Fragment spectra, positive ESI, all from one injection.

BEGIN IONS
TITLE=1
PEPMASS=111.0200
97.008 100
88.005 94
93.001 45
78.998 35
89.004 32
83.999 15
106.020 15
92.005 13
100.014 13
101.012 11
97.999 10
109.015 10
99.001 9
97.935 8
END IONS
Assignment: Ion formula probably C2H8O3P+. This scan alone may not settle the call. Much of the strong signal is not assigned to this ion. tR 518 s.

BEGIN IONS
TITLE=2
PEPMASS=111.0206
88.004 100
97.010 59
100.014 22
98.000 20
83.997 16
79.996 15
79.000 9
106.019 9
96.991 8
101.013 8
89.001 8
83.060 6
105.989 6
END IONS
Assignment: Ion formula probably C2H8O3P+. This scan alone may not settle the call. Much of the strong signal is not assigned to this ion. tR 522 s.

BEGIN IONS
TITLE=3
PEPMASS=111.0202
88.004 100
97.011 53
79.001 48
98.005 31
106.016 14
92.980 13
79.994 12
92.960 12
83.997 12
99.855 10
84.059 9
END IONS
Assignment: Ion formula probably C2H8O3P+. This scan alone may not settle the call. Much of the strong signal is not assigned to this ion. tR 527 s.

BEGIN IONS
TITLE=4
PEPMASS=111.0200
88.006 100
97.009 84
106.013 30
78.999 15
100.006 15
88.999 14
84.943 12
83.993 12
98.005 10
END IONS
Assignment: Ion formula probably C2H8O3P+. This scan alone may not settle the call. Much of the strong signal is not assigned to this ion. tR 541 s.

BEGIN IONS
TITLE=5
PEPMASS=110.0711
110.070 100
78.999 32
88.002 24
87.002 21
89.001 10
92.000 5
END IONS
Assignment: Ion C5H8N3+, likely [M+H]+ of C5H7N3; structure open. tR 543 s.

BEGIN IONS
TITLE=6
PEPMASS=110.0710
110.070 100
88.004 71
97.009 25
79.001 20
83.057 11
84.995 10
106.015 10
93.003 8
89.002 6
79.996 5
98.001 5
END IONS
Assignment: Ion C5H8N3+, likely [M+H]+ of C5H7N3; structure open. tR 545 s.

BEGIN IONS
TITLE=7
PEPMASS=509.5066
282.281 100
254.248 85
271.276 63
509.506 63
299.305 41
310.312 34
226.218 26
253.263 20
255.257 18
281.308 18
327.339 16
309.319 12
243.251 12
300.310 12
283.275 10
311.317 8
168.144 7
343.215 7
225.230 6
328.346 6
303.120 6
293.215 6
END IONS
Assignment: The ion is C32H65N2O2+. This scan alone may not settle the call. tR 559 s.

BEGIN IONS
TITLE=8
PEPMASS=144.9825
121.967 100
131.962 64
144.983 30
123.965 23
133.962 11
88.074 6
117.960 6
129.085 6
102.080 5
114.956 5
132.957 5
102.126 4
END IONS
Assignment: Reads as inorganic or metal-containing ion. (p = 0.80). tR 560 s.

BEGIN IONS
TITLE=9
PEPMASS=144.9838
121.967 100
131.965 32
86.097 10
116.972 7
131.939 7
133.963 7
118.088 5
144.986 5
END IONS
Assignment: Ion formula probably C5H2N2NaS+. This scan alone may not settle the call. Much of the strong signal is not assigned to this ion. tR 561 s.

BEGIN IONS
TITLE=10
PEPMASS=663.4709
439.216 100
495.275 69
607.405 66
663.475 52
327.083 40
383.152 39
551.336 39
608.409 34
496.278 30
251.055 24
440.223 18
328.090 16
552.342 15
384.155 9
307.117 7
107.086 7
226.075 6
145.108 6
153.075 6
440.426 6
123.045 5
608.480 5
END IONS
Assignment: Precursor loses C4H8 to 607.405. Small ions: 123.045 C7H7O2+, 107.086 C8H11+. Candidate ion formulas, none certain: C35H67O11+ (75% of fragment height). tR 574 s.

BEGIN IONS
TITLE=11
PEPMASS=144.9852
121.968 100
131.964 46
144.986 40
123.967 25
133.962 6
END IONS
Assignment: Reads as inorganic or metal-containing ion. This scan alone may not settle the call. (p = 0.69). tR 591 s.

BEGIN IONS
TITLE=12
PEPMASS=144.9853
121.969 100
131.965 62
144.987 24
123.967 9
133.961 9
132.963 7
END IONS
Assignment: Reads as inorganic or metal-containing ion. This scan alone may not settle the call. (p = 0.72). tR 592 s.

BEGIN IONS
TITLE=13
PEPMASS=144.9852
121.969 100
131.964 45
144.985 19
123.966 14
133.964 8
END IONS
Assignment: Reads as inorganic or metal-containing ion. This scan alone may not settle the call. (p = 0.69). tR 594 s.

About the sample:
Source given for the study: Homo sapiens
Acquired on: maXis
Preparation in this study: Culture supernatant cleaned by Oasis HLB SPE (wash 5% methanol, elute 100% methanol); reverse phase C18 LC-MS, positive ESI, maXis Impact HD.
Run details: setting: anaerobic; extract: SPE, 100% methanol elution; material: culture supernatant; strain: Lactobacillus gasseri EX336960VC07; method: C18 reverse phase, positive ESI, maXis Impact HD; medium: reinforced clostridial medium
Title: HMP cultures full set
